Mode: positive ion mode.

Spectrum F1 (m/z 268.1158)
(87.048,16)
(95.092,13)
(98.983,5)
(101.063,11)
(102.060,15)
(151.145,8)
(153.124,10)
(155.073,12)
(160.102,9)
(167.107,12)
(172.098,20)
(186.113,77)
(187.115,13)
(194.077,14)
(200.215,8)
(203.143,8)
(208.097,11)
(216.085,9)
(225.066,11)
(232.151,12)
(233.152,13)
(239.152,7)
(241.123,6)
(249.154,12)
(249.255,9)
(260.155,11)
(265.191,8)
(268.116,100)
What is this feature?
Ion formula probably C11H19NNaO5+. Elutes at 8.4 min.

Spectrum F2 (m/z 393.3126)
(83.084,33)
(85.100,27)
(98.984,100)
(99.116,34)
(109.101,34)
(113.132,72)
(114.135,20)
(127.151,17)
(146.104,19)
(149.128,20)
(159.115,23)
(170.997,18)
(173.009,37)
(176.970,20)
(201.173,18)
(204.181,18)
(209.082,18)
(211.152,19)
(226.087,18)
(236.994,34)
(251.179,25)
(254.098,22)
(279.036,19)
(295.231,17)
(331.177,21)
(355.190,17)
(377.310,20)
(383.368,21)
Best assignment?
Ion formula probably C21H46O4P+. A better scan would help confirm this. Much of the strong signal is not assigned to this ion. Elutes at 8.4 min.

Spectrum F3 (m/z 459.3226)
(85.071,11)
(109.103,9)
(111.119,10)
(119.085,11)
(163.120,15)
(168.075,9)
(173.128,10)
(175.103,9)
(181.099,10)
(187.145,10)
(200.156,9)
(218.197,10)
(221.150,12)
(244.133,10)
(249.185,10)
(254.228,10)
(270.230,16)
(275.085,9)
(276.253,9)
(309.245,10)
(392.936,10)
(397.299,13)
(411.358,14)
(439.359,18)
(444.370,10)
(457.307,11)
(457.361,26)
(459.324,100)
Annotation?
Ion formula probably C30H44NaO2+. Another ion of the same compound would help confirm this. Elutes at 8.4 min.

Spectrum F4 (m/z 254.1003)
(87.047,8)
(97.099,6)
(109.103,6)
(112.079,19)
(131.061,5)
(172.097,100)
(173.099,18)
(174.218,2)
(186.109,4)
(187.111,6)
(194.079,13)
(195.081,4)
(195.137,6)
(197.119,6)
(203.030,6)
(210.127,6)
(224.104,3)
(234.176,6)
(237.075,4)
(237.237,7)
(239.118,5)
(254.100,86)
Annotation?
[M+Na]+ of C10H17NO5; best candidate, uncertain: 2-[acetyl(2-acetyloxyethyl)amino]ethyl acetate, CC(=O)OCCN(CCOC(C)=O)C(C)=O. Class: Carboxylic acids and derivatives. A better scan would help confirm this. (p = 0.52). Elutes at 8.4 min.
Peaks:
- 254.100: C10H17NNaO5+ (precursor)
- 194.079: C8H13NNaO3+
- 172.097: C8H14NO3+
Chance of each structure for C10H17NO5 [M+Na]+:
- 2-[acetyl(2-acetyloxyethyl)amino]ethyl acetate, CC(=O)OCCN(CCOC(C)=O)C(C)=O: 0.52
- none of these: 0.48

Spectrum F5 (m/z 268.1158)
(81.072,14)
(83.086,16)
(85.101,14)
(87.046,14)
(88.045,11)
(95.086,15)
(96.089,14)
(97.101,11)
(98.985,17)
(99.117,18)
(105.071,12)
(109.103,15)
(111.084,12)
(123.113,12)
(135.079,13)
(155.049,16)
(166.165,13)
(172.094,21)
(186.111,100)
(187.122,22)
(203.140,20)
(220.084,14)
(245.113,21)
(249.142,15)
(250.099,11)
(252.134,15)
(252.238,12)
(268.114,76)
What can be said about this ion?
Ion formula probably C11H19NNaO5+. Elutes at 8.4 min.

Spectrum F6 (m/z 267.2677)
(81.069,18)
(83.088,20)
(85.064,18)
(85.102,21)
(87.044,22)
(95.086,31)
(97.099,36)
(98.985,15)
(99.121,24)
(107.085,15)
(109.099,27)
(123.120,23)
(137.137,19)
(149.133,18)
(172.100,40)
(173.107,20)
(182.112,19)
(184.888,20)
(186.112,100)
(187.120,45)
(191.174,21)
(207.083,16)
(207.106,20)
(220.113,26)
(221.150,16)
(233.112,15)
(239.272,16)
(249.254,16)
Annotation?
Ion formula probably C18H35O+. Much of the strong signal is not assigned to this ion. Elutes at 8.5 min.

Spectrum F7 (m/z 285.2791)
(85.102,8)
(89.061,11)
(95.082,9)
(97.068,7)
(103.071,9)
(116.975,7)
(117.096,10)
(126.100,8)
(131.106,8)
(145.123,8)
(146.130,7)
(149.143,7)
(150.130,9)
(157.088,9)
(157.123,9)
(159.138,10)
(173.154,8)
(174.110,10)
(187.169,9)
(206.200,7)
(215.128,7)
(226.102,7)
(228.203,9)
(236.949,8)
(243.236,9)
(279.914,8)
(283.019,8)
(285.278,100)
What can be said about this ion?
Ion formula probably C18H37O2+. Elutes at 8.5 min.

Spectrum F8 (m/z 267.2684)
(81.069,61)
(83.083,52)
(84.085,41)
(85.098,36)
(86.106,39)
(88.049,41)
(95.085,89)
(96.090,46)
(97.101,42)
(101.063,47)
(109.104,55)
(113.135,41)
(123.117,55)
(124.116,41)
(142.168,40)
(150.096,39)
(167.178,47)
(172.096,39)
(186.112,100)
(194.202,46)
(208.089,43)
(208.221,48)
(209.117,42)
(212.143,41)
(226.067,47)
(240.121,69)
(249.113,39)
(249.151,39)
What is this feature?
Ion formula probably C18H35O+. Much of the strong signal is not assigned to this ion. Elutes at 8.5 min.

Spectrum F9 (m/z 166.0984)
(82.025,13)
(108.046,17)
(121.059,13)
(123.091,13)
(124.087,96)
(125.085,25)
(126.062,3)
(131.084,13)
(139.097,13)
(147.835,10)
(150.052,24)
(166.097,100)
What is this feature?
Ion formula probably C8H12N3O+. A better scan would help confirm this. Elutes at 8.6 min.

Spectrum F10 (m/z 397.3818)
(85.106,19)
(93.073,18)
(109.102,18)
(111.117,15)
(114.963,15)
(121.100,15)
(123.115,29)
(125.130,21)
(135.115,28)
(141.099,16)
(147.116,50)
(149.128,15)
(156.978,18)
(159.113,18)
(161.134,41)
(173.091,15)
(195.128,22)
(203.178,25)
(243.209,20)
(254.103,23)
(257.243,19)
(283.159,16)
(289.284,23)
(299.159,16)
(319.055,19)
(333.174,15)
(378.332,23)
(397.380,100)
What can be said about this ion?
Ion formula probably C29H49+. Much of the strong signal is not assigned to this ion. Elutes at 8.6 min.

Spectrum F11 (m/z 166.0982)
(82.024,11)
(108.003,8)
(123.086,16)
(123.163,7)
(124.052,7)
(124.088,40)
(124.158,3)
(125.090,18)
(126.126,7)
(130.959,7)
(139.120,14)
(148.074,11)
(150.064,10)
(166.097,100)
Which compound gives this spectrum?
Ion formula probably C8H12N3O+. A better scan would help confirm this. Elutes at 8.6 min.

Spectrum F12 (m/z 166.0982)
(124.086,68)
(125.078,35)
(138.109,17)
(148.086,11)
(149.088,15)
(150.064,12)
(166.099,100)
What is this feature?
Mass differences fit H2O to 148.086. Small ions: 148.086 C8H10N3+. Elutes at 8.6 min.

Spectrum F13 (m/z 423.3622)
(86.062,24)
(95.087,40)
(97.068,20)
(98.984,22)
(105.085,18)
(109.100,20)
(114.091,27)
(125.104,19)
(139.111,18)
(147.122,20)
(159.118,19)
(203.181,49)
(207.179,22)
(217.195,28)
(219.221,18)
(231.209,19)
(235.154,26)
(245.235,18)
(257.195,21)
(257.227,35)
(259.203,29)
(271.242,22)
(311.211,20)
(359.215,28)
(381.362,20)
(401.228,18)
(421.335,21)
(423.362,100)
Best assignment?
Ion formula probably C30H47O+. Much of the strong signal is not assigned to this ion. Elutes at 8.6 min.

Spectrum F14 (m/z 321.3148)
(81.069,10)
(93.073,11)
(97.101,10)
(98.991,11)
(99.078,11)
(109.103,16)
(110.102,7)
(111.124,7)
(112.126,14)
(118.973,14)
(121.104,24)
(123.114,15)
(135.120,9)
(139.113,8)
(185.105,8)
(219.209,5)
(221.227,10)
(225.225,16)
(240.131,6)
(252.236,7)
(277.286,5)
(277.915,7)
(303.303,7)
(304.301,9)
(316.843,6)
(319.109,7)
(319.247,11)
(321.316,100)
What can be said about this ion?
Ion formula probably C22H41O+. A better scan would help confirm this. Much of the strong signal is not assigned to this ion. Elutes at 8.7 min.

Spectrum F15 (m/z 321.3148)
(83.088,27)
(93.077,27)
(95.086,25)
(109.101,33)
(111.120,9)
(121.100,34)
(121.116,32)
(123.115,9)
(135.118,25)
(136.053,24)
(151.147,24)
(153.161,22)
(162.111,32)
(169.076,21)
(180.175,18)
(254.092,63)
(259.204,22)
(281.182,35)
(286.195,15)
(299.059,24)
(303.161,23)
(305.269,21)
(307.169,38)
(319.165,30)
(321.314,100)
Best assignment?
The ion is C22H41O+. A better scan would help confirm this. Much of the strong signal is not assigned to this ion. Elutes at 8.7 min.

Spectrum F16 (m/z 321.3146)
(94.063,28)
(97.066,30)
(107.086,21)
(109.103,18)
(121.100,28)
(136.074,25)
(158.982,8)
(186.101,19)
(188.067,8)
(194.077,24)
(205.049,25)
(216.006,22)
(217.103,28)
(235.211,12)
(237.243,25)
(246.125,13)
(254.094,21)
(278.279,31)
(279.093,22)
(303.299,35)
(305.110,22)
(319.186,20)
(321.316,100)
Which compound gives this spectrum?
Ion formula probably C22H41O+. A better scan would help confirm this. Elutes at 8.8 min.

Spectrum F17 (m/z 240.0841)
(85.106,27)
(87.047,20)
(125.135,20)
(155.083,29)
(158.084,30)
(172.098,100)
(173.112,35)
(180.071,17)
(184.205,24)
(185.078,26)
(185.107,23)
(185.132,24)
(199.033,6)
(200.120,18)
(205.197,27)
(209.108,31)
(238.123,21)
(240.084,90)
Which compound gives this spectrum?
Ion formula probably C9H15NNaO5+. Another ion of the same compound would help confirm this. Elutes at 8.8 min.

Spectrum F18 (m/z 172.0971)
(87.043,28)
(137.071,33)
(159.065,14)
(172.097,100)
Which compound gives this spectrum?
Ion formula probably C8H14NO3+. Elutes at 8.8 min.

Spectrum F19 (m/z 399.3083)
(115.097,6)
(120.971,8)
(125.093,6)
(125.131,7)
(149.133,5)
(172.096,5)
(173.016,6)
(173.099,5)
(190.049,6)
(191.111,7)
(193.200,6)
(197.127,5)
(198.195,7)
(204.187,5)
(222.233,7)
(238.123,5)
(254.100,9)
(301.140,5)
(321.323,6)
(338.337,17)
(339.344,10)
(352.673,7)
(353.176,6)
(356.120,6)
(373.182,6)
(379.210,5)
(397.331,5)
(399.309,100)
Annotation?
Small ions: 149.133 C11H17+, 115.097 C4H11N4+. Elutes at 8.8 min.

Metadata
Organism or sample type: Homo sapiens
Acquired on: maXis
Preparation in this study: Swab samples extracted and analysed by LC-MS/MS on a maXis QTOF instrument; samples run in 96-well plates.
Material: skin of right hand
Study: Amazon skin and environmental samples
Tags: Amazon, skin, environment
Accession: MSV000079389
